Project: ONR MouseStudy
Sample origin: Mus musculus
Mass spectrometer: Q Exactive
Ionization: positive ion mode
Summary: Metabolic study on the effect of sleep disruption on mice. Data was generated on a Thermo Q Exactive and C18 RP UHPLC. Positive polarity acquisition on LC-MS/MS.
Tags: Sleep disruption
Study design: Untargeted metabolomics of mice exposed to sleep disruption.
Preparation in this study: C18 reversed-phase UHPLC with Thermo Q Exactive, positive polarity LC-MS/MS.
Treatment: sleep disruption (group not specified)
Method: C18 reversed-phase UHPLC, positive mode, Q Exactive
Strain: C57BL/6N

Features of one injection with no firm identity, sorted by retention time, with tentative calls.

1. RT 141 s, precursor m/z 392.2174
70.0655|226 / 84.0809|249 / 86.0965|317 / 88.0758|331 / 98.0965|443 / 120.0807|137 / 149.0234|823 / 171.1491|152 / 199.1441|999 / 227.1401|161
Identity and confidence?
Ion formula probably C20H30N3O5+.
Assigned peaks: m/z 70.0655 C4H8N+ | m/z 84.0809 C5H10N+ | m/z 86.0965 C5H12N+ | m/z 88.0758 C4H10NO+ | m/z 98.0965 C6H12N+ | m/z 120.0807 C8H10N+ | m/z 149.0234 C8H5O3+ | m/z 171.1491 C9H19N2O+ | m/z 199.1441 C10H19N2O2+ | m/z 227.1401 C11H19N2O3+

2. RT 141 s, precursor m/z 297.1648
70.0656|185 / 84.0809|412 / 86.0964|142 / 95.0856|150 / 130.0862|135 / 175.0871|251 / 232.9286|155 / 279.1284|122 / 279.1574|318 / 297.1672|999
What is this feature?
By mass alone: 95.0856 C7H11+, 86.0964 C5H12N+, 84.0809 C5H10N+, 70.0656 C4H8N+. Commonly read as 86.0964 (leucine or isoleucine immonium), 84.0809 (lysine or pipecolate immonium), 70.0656 (proline immonium), though other structures fit.

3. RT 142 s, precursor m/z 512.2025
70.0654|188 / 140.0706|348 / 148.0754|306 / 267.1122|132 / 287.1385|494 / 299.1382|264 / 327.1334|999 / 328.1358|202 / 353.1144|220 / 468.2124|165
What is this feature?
Ion formula probably C26H30N3O8+.
Assigned peaks: m/z 70.0654 C4H8N+ | m/z 140.0706 C7H10NO2+ | m/z 148.0754 C9H10NO+ | m/z 267.1122 C16H15N2O2+ | m/z 287.1385 C16H19N2O3+ | m/z 299.1382 C17H19N2O3+ | m/z 327.1334 C18H19N2O4+ | m/z 353.1144 C19H17N2O5+ | m/z 468.2124 C25H30N3O6+ loss of CO2

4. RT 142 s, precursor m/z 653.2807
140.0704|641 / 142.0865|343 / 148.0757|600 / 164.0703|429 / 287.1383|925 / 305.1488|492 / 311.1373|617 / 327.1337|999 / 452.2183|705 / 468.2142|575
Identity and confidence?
By mass alone: 142.0865 C7H12NO2+. Candidate ion formulas, none certain: C36H40F3N2O6+ 0.28.

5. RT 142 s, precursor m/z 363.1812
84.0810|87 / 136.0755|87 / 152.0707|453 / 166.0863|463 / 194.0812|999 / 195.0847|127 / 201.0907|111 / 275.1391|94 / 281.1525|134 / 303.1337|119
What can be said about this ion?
By mass alone: 152.0707 C8H10NO2+, 84.0810 C5H10N+.

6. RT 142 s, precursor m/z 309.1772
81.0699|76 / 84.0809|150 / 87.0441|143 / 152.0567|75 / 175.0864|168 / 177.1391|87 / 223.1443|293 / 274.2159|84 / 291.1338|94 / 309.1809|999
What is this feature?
By mass alone: 87.0441 C4H7O2+, 84.0809 C5H10N+, 81.0699 C6H9+. Commonly read as 84.0809 (lysine or pipecolate immonium), though other structures fit.

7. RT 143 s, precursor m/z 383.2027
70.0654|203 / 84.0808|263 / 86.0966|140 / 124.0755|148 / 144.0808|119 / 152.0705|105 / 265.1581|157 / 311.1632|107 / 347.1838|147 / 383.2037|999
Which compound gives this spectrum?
By mass alone: 144.0808 C10H10N+, 86.0966 C5H12N+, 84.0808 C5H10N+, 70.0654 C4H8N+. Commonly read as 86.0966 (leucine or isoleucine immonium), 84.0808 (lysine or pipecolate immonium), 70.0654 (proline immonium), though other structures fit.

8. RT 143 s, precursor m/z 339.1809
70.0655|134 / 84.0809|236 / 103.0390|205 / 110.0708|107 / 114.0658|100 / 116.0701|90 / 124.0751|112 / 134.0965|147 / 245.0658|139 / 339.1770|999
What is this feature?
By mass alone: 134.0965 C9H12N+, 116.0701 C5H10NO2+, 114.0658 C4H8N3O+, 110.0708 C5H8N3+, 103.0390 C4H7O3+, 84.0809 C5H10N+, 70.0655 C4H8N+. Commonly read as 110.0708 (histidine immonium), 84.0809 (lysine or pipecolate immonium), 70.0655 (proline immonium), though other structures fit.

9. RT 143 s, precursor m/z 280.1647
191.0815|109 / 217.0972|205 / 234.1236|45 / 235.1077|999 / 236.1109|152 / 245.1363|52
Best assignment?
Ion formula probably C14H22N3O3+.
Assigned peaks: m/z 191.0815 C10H11N2O2+ loss of C4H11NO | m/z 217.0972 C12H13N2O2+ loss of C2H9NO | m/z 234.1236 C12H16N3O2+ loss of C2H6O | m/z 235.1077 C12H15N2O3+ loss of C2H7N

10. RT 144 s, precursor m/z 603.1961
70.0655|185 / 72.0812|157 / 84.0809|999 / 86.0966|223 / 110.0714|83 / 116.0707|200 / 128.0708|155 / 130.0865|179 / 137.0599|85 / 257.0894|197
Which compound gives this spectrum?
By mass alone: 130.0865 C6H12NO2+, 128.0708 C6H10NO2+, 116.0707 C5H10NO2+, 86.0966 C5H12N+, 84.0809 C5H10N+, 72.0812 C4H10N+, 70.0655 C4H8N+. Commonly read as 86.0966 (leucine or isoleucine immonium), 84.0809 (lysine or pipecolate immonium), 70.0655 (proline immonium), though other structures fit.

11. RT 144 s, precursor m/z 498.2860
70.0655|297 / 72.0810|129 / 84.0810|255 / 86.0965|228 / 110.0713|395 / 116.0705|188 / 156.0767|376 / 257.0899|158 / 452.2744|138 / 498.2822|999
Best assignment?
By mass alone: 156.0767 C6H10N3O2+, 116.0705 C5H10NO2+, 86.0965 C5H12N+, 84.0810 C5H10N+, 72.0810 C4H10N+, 70.0655 C4H8N+. Commonly read as 86.0965 (leucine or isoleucine immonium), 84.0810 (lysine or pipecolate immonium), 70.0655 (proline immonium), though other structures fit.

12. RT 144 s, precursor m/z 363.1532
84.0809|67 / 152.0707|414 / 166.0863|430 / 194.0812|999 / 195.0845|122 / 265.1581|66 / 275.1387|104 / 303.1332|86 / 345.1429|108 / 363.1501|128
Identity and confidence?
Ion formula probably C18H23N2O6+.
Assigned peaks: m/z 84.0809 C5H10N+ | m/z 152.0707 C8H10NO2+ | m/z 166.0863 C9H12NO2+ | m/z 194.0812 C10H12NO3+ | m/z 275.1387 C15H19N2O3+ loss of C3H4O3 | m/z 303.1332 C16H19N2O4+ loss of C2H4O2 | m/z 345.1429 C18H21N2O5+ loss of H2O

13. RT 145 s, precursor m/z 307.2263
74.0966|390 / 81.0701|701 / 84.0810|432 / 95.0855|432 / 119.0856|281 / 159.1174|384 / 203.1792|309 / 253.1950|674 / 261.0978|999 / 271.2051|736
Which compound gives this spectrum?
Neutral losses: 2 H2O to 271.2051, 3 H2O to 253.1950. By mass alone: 159.1174 C12H15+, 119.0856 C9H11+, 95.0855 C7H11+, 84.0810 C5H10N+, 81.0701 C6H9+, 74.0966 C4H12N+. Commonly read as 84.0810 (lysine or pipecolate immonium), though other structures fit.

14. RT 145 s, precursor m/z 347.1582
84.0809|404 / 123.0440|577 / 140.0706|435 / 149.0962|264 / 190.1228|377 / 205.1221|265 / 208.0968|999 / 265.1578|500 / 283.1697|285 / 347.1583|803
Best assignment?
By mass alone: 84.0809 C5H10N+. Commonly read as 84.0809 (lysine or pipecolate immonium), though other structures fit.

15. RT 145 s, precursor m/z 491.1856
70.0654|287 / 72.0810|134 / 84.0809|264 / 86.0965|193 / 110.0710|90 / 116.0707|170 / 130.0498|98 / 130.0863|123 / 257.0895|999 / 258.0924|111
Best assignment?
By mass alone: 130.0498 C5H8NO3+, 116.0707 C5H10NO2+, 110.0710 C5H8N3+, 86.0965 C5H12N+, 84.0809 C5H10N+, 72.0810 C4H10N+, 70.0654 C4H8N+. Commonly read as 86.0965 (leucine or isoleucine immonium), 84.0809 (lysine or pipecolate immonium), 70.0654 (proline immonium), though other structures fit.

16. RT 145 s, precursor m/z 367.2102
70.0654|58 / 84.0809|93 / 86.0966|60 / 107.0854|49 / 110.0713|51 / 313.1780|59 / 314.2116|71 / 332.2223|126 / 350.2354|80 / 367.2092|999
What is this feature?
Neutral losses: 3 H2O to 313.1780. By mass alone: 107.0854 C8H11+, 86.0966 C5H12N+, 84.0809 C5H10N+, 70.0654 C4H8N+. Commonly read as 86.0966 (leucine or isoleucine immonium), 84.0809 (lysine or pipecolate immonium), 70.0654 (proline immonium), though other structures fit.

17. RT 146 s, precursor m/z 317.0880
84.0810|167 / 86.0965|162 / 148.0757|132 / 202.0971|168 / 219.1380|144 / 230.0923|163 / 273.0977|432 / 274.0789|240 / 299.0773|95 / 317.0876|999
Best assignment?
Ion formula probably C14H13N4O5+. The call may need more than this one scan.

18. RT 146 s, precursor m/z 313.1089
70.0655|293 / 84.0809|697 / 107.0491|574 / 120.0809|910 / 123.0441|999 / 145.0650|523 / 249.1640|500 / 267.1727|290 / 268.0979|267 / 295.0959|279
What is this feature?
By mass alone: 120.0809 C8H10N+, 84.0809 C5H10N+, 70.0655 C4H8N+. Commonly read as 120.0809 (phenylalanine immonium), 84.0809 (lysine or pipecolate immonium), 70.0655 (proline immonium), though other structures fit.

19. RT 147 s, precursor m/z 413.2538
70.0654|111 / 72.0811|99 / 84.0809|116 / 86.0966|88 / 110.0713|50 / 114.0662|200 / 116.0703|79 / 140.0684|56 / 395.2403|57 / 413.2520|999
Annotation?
By mass alone: 116.0703 C5H10NO2+, 86.0966 C5H12N+, 84.0809 C5H10N+, 72.0811 C4H10N+, 70.0654 C4H8N+. Commonly read as 86.0966 (leucine or isoleucine immonium), 84.0809 (lysine or pipecolate immonium), 70.0654 (proline immonium), though other structures fit. Candidate ion formulas, none certain: C23H33N4O3+ 0.23.

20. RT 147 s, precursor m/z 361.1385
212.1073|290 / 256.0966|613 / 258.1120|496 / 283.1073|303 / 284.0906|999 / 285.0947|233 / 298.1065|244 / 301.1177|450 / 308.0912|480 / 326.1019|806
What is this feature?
Neutral losses: H2O + NH3 to 326.1019, C2H4O2 to 301.1177. Candidate ion formulas, none certain: C18H21N2O6+ 0.32.

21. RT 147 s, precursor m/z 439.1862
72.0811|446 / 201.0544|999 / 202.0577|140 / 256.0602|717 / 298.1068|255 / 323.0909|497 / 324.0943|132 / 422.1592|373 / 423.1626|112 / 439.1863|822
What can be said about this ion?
C24H27N2O6+; most likely C24H26N2O6 as [M+H]+. No structure assigned.
Assigned peaks: m/z 72.0811 C4H10N+ | m/z 201.0544 C12H9O3+ | m/z 256.0602 C14H10NO4+ | m/z 298.1068 C17H16NO4+ | m/z 323.0909 C19H15O5+ | m/z 422.1592 C24H24NO6+ loss of NH3 | m/z 439.1863 precursor

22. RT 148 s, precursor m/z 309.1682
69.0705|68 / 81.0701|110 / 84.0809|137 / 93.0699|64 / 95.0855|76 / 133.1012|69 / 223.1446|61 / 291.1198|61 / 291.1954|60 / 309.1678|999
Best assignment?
By mass alone: 95.0855 C7H11+, 93.0699 C7H9+, 84.0809 C5H10N+, 81.0701 C6H9+, 69.0705 C5H9+. Commonly read as 84.0809 (lysine or pipecolate immonium), though other structures fit.

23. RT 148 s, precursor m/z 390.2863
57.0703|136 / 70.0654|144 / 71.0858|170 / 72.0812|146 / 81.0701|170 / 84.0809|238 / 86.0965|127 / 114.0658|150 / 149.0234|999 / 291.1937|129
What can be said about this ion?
Ion formula probably C20H40NO6+.
Assigned peaks: m/z 57.0703 C4H9+ | m/z 71.0858 C5H11+ | m/z 81.0701 C6H9+ | m/z 149.0234 C8H5O3+

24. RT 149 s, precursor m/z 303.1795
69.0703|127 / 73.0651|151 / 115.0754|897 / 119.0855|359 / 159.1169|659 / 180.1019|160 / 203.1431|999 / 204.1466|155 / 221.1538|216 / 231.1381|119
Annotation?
C15H27O6+; most likely C15H26O6 as [M+H]+. No structure assigned.
Assigned peaks: m/z 69.0703 C5H9+ | m/z 73.0651 C4H9O+ | m/z 115.0754 C6H11O2+ | m/z 119.0855 C9H11+ | m/z 159.1169 C12H15+ | m/z 203.1431 C14H19O+ | m/z 221.1538 C14H21O2+ loss of CH6O4 | m/z 231.1381 C15H19O2+ loss of H8O4

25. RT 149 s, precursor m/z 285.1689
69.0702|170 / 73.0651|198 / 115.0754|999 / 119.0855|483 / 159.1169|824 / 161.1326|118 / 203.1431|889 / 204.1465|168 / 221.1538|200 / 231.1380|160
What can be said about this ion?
C15H25O5+; most likely C15H24O5 as [M+H]+. No structure assigned.
Assigned peaks: m/z 69.0702 C5H9+ | m/z 73.0651 C4H9O+ | m/z 115.0754 C6H11O2+ | m/z 119.0855 C9H11+ | m/z 159.1169 C12H15+ | m/z 161.1326 C12H17+ | m/z 203.1431 C14H19O+ loss of CH6O4 | m/z 221.1538 C14H21O2+ loss of CH2O2 + H2O | m/z 231.1380 C15H19O2+ loss of 3 H2O

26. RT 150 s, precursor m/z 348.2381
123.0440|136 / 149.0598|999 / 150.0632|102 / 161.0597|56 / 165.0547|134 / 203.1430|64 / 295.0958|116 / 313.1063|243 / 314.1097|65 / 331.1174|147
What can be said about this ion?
Candidate ion formulas, none certain: C17H34NO6+ 0.08.

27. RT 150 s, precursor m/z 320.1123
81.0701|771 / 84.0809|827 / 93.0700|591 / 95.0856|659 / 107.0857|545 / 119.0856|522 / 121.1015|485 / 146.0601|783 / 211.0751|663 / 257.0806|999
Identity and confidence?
Ion formula probably C16H18NO6+.
Assigned peaks: m/z 81.0701 C6H9+ | m/z 84.0809 C5H10N+ | m/z 93.0700 C7H9+ | m/z 95.0856 C7H11+ | m/z 107.0857 C8H11+ | m/z 119.0856 C9H11+ | m/z 146.0601 C9H8NO+ | m/z 211.0751 C14H11O2+ | m/z 257.0806 C15H13O4+ loss of CH5NO2

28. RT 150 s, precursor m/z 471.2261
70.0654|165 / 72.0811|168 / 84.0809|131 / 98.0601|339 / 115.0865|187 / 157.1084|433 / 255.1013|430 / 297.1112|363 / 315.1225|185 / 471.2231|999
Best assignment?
By mass alone: 115.0865 C5H11N2O+, 84.0809 C5H10N+, 72.0811 C4H10N+, 70.0654 C4H8N+. Commonly read as 84.0809 (lysine or pipecolate immonium), 70.0654 (proline immonium), though other structures fit. Candidate ion formulas, none certain: C21H35N4O6S+ 0.23.

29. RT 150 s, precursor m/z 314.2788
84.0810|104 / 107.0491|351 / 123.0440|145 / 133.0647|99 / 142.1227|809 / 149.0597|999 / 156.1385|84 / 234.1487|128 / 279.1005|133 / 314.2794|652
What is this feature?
By mass alone: 156.1385 C9H18NO+, 84.0810 C5H10N+.

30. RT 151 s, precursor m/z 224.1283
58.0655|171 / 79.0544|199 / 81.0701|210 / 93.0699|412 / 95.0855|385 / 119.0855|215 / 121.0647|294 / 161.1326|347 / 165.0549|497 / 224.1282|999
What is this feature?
Ion formula probably C12H18NO3+.
Assigned peaks: m/z 58.0655 C3H8N+ | m/z 79.0544 C6H7+ | m/z 81.0701 C6H9+ | m/z 93.0699 C7H9+ | m/z 95.0855 C7H11+ | m/z 119.0855 C9H11+ | m/z 121.0647 C8H9O+ | m/z 165.0549 C9H9O3+ loss of C3H9N | m/z 224.1282 precursor
